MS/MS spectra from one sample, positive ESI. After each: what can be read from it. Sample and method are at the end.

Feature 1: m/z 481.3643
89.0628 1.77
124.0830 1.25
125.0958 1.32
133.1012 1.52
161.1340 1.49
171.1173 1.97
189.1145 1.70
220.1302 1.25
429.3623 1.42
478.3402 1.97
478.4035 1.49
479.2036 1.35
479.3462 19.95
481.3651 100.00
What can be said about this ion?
Fragments with one fitting formula: 171.1173 C13H15+, 133.1012 C10H13+, 125.0958 C8H13O+. Formula candidates: C27H49N2O5+, score 0.09. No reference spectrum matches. Retention 454 s.

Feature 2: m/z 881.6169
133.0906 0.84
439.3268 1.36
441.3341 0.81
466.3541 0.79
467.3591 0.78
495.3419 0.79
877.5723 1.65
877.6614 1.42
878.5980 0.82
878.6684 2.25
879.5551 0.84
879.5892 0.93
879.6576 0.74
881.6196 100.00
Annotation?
Ion formula C44H90NaO15+; adduct and structure open. Another ion of the same compound would help confirm this. Retention 455 s.

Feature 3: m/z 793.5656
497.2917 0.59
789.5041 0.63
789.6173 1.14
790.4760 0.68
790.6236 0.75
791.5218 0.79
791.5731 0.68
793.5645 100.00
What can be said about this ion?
Tentative composition C40H82NaO13+. Another ion of the same compound would help confirm this. Retention 456 s.

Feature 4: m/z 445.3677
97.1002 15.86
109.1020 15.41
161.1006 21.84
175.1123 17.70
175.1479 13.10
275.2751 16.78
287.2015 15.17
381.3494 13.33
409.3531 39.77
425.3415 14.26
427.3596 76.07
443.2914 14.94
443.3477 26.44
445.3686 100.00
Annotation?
Tentative composition C29H49O3+. Retention 456 s.

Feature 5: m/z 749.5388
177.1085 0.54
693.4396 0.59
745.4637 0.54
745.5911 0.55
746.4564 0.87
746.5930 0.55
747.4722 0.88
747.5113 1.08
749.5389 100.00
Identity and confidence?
Tentative composition C38H78NaO12+. Another ion of the same compound would help confirm this. Retention 457 s.

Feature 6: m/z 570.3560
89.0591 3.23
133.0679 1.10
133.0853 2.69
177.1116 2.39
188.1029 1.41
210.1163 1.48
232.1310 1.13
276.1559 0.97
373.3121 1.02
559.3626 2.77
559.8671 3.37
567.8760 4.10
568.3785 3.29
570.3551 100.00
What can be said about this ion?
Fragments with one fitting formula: 89.0591 C4H9O2+. Commonly read as 89.0591 (polyethylene glycol unit), though other structures fit. No confident formula. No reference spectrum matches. Retention 457 s.

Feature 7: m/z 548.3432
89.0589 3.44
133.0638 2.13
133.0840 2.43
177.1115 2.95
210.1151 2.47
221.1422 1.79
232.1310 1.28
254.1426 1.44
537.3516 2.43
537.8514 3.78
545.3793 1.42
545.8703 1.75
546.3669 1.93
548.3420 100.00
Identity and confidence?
Fragments with one fitting formula: 89.0589 C4H9O2+. Commonly read as 89.0589 (polyethylene glycol unit), though other structures fit. No confident formula. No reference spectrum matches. Retention 459 s.

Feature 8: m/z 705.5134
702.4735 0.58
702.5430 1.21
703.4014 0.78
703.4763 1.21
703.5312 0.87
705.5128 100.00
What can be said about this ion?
Tentative composition C36H74NaO11+. Another ion of the same compound would help confirm this. Retention 459 s.

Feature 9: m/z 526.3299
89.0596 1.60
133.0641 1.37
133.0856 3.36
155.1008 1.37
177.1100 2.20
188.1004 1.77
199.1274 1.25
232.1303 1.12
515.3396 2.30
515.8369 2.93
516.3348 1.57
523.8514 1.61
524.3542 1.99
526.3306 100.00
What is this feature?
Fragments with one fitting formula: 133.0856 C6H13O3+, 89.0596 C4H9O2+. Commonly read as 133.0856 (polyethylene glycol unit), 89.0596 (polyethylene glycol unit), though other structures fit. No confident formula. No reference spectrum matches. Retention 460 s.

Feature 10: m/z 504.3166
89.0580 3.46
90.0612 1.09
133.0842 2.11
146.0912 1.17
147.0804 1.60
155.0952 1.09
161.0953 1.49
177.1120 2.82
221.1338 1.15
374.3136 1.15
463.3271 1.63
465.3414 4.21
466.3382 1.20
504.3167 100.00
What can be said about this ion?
Tentative composition C25H46NO9+. This scan alone may not settle the call. Retention 462 s.

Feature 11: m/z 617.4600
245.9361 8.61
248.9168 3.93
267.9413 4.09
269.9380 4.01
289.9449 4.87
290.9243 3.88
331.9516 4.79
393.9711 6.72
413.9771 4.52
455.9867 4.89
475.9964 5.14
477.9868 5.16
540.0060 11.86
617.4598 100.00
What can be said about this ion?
Tentative composition C32H66NaO9+. Another ion of the same compound would help confirm this. Retention 463 s.

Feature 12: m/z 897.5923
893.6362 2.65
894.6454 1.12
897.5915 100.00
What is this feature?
Tentative composition C44H90KO15+. Another ion of the same compound would help confirm this. Retention 464 s.

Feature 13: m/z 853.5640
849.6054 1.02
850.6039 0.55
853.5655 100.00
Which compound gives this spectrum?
Tentative composition C42H86KO14+. Another ion of the same compound would help confirm this. Retention 464 s.

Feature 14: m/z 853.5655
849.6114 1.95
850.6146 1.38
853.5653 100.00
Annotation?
Tentative composition C42H86KO14+. Another ion of the same compound would help confirm this. Retention 464 s.

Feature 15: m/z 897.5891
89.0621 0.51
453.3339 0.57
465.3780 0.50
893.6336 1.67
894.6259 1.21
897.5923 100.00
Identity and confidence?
Tentative composition C44H90KO15+. Another ion of the same compound would help confirm this. Retention 466 s.
